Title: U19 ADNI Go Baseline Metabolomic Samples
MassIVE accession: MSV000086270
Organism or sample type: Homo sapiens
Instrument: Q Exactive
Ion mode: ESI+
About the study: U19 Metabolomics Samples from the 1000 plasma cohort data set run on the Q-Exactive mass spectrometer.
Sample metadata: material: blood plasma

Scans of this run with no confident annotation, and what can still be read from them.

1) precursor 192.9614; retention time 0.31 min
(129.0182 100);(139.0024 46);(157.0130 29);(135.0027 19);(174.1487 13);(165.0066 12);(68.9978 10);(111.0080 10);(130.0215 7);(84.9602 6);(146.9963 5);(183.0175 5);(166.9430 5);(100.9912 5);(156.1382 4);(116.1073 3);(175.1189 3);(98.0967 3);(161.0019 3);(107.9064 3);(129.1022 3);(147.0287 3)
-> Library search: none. No formula scored well.

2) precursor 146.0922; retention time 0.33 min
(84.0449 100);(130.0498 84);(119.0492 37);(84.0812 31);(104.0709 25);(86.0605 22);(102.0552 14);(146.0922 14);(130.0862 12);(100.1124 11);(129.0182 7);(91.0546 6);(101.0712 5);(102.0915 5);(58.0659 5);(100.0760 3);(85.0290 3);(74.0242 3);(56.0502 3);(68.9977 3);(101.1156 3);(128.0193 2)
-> Likely formula C5H11N3O2 ([M+H]+, ion C5H12N3O2+).

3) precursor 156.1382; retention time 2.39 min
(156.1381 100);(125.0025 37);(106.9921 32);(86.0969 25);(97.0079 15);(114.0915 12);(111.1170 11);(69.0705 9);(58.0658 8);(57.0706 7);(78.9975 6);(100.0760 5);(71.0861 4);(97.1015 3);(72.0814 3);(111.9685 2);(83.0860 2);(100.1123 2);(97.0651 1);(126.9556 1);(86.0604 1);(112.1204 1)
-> Tentative composition C9H18NO+.

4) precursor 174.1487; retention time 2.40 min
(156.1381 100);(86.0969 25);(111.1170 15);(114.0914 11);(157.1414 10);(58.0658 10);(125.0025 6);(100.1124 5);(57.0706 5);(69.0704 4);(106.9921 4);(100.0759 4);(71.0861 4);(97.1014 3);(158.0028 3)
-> Likely formula C9H19NO2 ([M+H]+, ion C9H20NO2+). Confidence 0.86.
Peak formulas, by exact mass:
156.1381 = C9H18NO+ loss of H2O
114.0914 = C6H12NO+ loss of C3H8O
111.1170 = C8H15+ loss of CH5NO2
100.1124 = C6H14N+ loss of C3H6O2
86.0969 = C5H12N+ loss of C4H8O2
69.0704 = C5H9+ loss of C4H11NO2
58.0658 = C3H8N+ loss of C6H12O2
57.0706 = C4H9+ loss of C5H11NO2

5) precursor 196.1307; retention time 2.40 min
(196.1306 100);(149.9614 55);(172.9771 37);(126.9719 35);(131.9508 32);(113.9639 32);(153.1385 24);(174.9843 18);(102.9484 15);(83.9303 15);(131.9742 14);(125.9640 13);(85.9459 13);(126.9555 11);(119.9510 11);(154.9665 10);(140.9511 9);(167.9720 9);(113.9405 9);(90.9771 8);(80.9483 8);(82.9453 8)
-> The ion is C9H19NNaO2+. This ion alone may not settle the call. Some main peaks are unassigned, so the spectrum may be mixed.

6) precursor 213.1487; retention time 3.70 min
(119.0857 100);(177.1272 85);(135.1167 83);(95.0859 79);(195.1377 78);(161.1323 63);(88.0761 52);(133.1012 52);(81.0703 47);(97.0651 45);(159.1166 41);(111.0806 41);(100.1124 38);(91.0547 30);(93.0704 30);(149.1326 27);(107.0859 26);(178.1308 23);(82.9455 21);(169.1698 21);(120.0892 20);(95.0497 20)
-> Likely formula C12H20O3 ([M+H]+, ion C12H21O3+). Confidence 0.72.
Peak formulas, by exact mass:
195.1377 = C12H19O2+ loss of H2O
177.1272 = C12H17O+ loss of 2 H2O
159.1166 = C12H15+ loss of 3 H2O
149.1326 = C11H17+ loss of CH2O2 + H2O
135.1167 = C10H15+ loss of C2H6O3
133.1012 = C10H13+ loss of C2H8O3
119.0857 = C9H11+ loss of C3H10O3
111.0806 = C7H11O+ loss of C5H10O2
107.0859 = C8H11+ loss of C4H10O3
97.0651 = C6H9O+ loss of C6H12O2
95.0859 = C7H11+ loss of C5H10O3
95.0497 = C6H7O+ loss of C6H14O2
93.0704 = C7H9+ loss of C5H12O3
91.0547 = C7H7+ loss of C5H14O3
81.0703 = C6H9+ loss of C6H12O3

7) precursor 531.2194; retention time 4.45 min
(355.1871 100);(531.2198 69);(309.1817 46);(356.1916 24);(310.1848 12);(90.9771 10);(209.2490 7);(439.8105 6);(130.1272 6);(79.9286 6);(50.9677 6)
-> Tentative composition C26H36NaO10+. This ion alone may not settle the call.

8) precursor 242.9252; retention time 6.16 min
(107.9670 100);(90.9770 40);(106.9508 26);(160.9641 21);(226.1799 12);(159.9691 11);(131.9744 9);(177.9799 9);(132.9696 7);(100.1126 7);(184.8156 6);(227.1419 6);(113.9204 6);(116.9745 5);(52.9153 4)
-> Likely inorganic or metal-containing ion. Confidence 0.80.
